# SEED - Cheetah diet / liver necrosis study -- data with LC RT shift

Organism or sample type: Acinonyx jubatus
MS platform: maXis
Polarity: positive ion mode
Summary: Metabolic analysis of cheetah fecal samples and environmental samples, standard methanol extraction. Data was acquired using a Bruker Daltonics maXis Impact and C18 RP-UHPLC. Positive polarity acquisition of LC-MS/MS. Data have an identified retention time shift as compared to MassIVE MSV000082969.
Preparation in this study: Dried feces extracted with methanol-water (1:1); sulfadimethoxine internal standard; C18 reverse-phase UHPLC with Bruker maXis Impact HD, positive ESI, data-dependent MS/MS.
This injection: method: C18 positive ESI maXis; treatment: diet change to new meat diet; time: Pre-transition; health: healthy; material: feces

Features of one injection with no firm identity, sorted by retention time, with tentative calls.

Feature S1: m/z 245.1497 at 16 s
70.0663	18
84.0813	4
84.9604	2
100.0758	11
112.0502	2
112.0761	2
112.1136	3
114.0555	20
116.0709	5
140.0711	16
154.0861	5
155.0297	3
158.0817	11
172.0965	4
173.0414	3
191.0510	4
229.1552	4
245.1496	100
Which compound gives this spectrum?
Neutral losses: C3H9NO2 to 154.0861. Main product ions: 158.0817 C7H12NO3+, 140.0711 C7H10NO2+, 116.0709 C5H10NO2+, 114.0555 C5H8NO2+, 100.0758 C5H10NO+, 70.0663 C4H8N+. C11H21N2O4+; most likely C11H21N2O4 as [M]+. No structure assigned.
Ranked candidates for C11H21N2O4 [M]+: C[N+](C)(C)C(CO)C(=O)N1CCCC1C(=O)O (in silico), p=18%; other, p=82%

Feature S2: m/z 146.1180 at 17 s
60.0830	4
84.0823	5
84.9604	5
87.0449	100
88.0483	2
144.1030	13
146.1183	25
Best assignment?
Neutral losses: C3H9N to 87.0449. Tentatively Acetylcholine, CC(=O)OCC[N+](C)(C)C (C7H16NO2, [M]+).
Ranked candidates for C7H16NO2 [M]+: Acetylcholine, CC(=O)OCC[N+](C)(C)C, p=57%; Deoxycarnitine, C[N+](C)(C)CCCC(=O)O, p=9%; other, p=34%

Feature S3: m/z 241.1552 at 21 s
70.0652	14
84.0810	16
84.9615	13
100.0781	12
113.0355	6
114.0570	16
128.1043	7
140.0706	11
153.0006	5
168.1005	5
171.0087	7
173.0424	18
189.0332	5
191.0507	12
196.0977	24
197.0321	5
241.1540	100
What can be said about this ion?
Neutral losses: C2H7N to 196.0977. Fragment formulas: 196.0977 C10H14NO3+, 84.0810 C5H10N+, 70.0652 C4H8N+. Tentative composition C12H21N2O3+.

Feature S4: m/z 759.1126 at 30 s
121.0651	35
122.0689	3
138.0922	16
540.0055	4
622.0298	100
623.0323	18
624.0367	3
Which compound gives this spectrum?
By mass alone: 138.0922 C8H12NO+, 121.0651 C8H9O+. No confident formula. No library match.

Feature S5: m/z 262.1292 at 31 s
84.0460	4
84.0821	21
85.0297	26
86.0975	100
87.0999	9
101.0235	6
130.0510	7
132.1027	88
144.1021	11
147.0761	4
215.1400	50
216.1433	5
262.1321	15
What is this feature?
Neutral losses: C6H8O6 to 86.0975. A weak lead: CAR 4:1;O2, C11H19NO6, [M+H]+. This scan alone may not settle the call.

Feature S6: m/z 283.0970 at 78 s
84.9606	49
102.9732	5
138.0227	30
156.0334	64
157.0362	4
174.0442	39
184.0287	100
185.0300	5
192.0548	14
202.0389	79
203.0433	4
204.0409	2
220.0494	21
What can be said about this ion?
Probably not a sample metabolite as such: calcium adduct ion, CaC11H19N2O4+.

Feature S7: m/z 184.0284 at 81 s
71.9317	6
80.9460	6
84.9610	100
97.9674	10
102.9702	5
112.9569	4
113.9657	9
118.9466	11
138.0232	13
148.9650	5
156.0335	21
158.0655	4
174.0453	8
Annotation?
Reads as inorganic or metal-containing ion.

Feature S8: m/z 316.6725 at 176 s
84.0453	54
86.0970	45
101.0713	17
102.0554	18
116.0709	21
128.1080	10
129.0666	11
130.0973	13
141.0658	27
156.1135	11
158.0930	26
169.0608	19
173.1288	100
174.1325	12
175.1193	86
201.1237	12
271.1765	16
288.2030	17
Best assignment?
By mass alone: 116.0709 C5H10NO2+, 102.0554 C4H8NO2+, 101.0713 C4H9N2O+, 86.0970 C5H12N+. Commonly read as 86.0970 (leucine or isoleucine immonium), though other structures fit. No confident formula. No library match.

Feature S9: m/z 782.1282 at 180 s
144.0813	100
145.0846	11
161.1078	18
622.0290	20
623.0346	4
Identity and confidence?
By mass alone: 161.1078 C10H13N2+, 144.0813 C10H10N+. No confident formula. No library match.

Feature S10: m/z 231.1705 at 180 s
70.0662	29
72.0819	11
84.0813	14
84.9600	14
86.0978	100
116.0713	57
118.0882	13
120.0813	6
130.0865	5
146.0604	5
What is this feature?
Composition C11H23N2O3+; not identified further. This scan alone may not settle the call.

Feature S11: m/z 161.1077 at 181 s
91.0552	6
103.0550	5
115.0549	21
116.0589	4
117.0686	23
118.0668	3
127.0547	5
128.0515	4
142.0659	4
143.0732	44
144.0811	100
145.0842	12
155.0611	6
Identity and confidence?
Neutral losses: NH3 to 144.0811. Fragment formulas: 144.0811 C10H10N+, 115.0549 C9H7+, 91.0552 C7H7+. Likely Tryptamine, NCCc1c[nH]c2ccccc12 (C10H12N2, [M+H]+).
Ranked candidates for C10H12N2 [M+H]+: Tryptamine, NCCc1c[nH]c2ccccc12, p=83%; other, p=17%

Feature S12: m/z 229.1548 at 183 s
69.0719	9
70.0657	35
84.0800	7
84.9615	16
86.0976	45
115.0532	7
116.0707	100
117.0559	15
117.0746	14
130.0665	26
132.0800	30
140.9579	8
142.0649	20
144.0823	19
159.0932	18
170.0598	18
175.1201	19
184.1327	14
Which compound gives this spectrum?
Neutral losses: CH3NO to 184.1327. Assigned ions: 116.0707 C5H10NO2+, 86.0976 C5H12N+. Tentatively H-Ile-Pro-OH, CCC(C)C(N)C(=O)N1CCCC1C(=O)O or a related isomer (C11H20N2O3, [M+H]+). Likely class: Carboxylic acids and derivatives.
Ranked candidates for C11H20N2O3 [M+H]+: H-Ile-Pro-OH, CCC(C)C(N)C(=O)N1CCCC1C(=O)O, p=24%; Leucylproline, CC(C)CC(N)C(=O)N1CCCC1C(=O)O, p=12%; other, p=64%

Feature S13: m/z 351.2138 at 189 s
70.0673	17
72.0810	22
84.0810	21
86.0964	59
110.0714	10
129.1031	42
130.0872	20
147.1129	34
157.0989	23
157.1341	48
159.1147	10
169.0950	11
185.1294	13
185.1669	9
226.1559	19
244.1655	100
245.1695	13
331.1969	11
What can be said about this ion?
By mass alone: 157.1341 C8H17N2O+, 147.1129 C6H15N2O2+, 129.1031 C6H13N2O+, 86.0964 C5H12N+, 72.0810 C4H10N+. Commonly read as 86.0964 (leucine or isoleucine immonium), though other structures fit. No confident formula. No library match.

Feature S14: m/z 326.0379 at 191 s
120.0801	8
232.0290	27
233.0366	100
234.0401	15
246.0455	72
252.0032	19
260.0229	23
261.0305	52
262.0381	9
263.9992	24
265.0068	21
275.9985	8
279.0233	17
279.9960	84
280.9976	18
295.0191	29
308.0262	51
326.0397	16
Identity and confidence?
Neutral losses: C2H6O to 279.9960. No confident formula. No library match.

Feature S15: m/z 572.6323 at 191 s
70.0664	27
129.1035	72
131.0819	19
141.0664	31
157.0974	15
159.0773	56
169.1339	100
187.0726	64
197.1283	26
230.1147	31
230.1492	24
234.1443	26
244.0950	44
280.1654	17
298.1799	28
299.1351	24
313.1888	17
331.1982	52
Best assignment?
By mass alone: 169.1339 C9H17N2O+, 159.0773 C6H11N2O3+, 157.0974 C7H13N2O2+, 141.0664 C6H9N2O2+, 131.0819 C5H11N2O2+. No confident formula. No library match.

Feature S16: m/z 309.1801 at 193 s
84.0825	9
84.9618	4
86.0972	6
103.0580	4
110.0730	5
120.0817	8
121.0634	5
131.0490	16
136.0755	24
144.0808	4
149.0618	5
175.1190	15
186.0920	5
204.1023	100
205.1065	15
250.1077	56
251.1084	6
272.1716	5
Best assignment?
Neutral losses: C3H9N to 250.1077. Fragment formulas: 250.1077 C13H16NO4+, 204.1023 C12H14NO2+, 136.0755 C8H10NO+, 131.0490 C9H7O+. C16H25N2O4+; most likely C16H25N2O4 as [M]+. No structure assigned.
Ranked candidates for C16H25N2O4 [M]+: C[N+](C)(C)CC(O)CC(=O)NC(Cc1ccccc1)C(=O)O (in silico), p=21%; other, p=79%

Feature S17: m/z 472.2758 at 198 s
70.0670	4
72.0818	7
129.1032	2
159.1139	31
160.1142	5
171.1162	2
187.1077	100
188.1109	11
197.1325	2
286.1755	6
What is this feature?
Peaks explained: 187.1077 C8H15N2O3+, 159.1139 C7H15N2O2+, 72.0818 C4H10N+. Tentative composition C21H38N5O7+.

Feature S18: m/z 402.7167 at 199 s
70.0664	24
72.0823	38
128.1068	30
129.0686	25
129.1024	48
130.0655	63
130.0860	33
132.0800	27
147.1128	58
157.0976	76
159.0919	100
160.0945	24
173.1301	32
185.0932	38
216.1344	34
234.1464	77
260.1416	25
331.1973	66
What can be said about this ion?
By mass alone: 159.0919 C10H11N2+, 157.0976 C7H13N2O2+, 147.1128 C6H15N2O2+, 130.0655 C9H8N+, 129.1024 C6H13N2O+. Commonly read as 159.0919 (tryptophan immonium), 130.0655 (indole methylene), though other structures fit. No confident formula. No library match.

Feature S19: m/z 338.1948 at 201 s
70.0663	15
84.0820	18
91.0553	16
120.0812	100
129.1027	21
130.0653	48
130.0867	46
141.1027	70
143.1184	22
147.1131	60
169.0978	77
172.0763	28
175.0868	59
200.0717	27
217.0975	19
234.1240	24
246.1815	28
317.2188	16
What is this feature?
By mass alone: 147.1131 C6H15N2O2+, 141.1027 C7H13N2O+, 130.0867 C6H12NO2+, 130.0653 C9H8N+, 120.0812 C8H10N+. Commonly read as 130.0653 (indole methylene), 120.0812 (phenylalanine immonium), though other structures fit. No confident formula. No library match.

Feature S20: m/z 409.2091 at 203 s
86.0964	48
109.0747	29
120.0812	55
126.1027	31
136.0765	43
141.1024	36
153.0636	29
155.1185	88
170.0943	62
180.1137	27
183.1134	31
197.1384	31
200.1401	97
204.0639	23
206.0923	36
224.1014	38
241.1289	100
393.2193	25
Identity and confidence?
Composition C19H29N4O6+; not identified further. This scan alone may not settle the call.

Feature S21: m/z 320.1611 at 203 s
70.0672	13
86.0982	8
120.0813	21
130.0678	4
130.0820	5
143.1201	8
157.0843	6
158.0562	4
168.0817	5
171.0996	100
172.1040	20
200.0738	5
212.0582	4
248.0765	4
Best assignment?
Composition C16H22N3O4+; not identified further. This scan alone may not settle the call.

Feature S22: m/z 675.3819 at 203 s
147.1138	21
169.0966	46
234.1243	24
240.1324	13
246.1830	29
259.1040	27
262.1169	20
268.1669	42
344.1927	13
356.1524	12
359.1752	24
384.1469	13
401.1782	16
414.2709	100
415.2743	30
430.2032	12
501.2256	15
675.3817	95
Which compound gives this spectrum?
C32H51N8O8+; most likely C32H50N8O8 as [M+H]+. No structure assigned. This scan alone may not settle the call.
Ranked candidates for C32H50N8O8 [M+H]+: CC(NC(=O)C1CCCN1C(=O)C(Cc1ccccc1)NC(=O)C(N)CC(N)=O)C(=O)NC(C(=O)NC(CCCCN)C(=O)O)C(C)C (in silico), p=17%; other, p=83%

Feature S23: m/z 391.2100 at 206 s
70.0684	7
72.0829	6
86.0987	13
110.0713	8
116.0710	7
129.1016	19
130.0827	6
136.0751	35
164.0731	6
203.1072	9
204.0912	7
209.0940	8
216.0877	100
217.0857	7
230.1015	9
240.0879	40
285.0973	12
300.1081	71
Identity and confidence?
By mass alone: 116.0710 C5H10NO2+, 110.0713 C5H8N3+. No confident formula. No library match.

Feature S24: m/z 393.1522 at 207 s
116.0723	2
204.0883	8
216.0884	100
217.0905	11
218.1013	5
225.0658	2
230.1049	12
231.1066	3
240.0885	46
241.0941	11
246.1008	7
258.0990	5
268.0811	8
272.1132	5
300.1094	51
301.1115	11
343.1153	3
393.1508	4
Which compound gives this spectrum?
Main product ions: 300.1094 C14H14N5O3+, 272.1132 C12H18NO6+, 240.0885 C12H10N5O+, 230.1049 C11H12N5O+, 216.0884 C10H10N5O+, 204.0883 C9H10N5O+. Tentatively COC(=O)NC(C(=O)OC)C(O)Cc1c(C)nc2n(C)c3nc[nH]c3c(=O)n12 (C16H20N6O6, [M+H]+).
Ranked candidates for C16H20N6O6 [M+H]+: COC(=O)NC(C(=O)OC)C(O)Cc1c(C)nc2n(C)c3nc[nH]c3c(=O)n12, p=66%; COC(=O)NC(CC(O)c1c(C)nc2n(C)c3nc[nH]c3c(=O)n12)C(=O)OC (in silico), p=3%; other, p=31%

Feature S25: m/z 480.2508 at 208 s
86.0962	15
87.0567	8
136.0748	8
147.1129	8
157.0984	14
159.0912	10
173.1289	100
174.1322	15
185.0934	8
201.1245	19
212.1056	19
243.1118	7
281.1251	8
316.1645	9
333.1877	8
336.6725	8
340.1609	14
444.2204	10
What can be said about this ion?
By mass alone: 173.1289 C8H17N2O2+, 147.1129 C6H15N2O2+, 86.0962 C5H12N+. No confident formula. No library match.
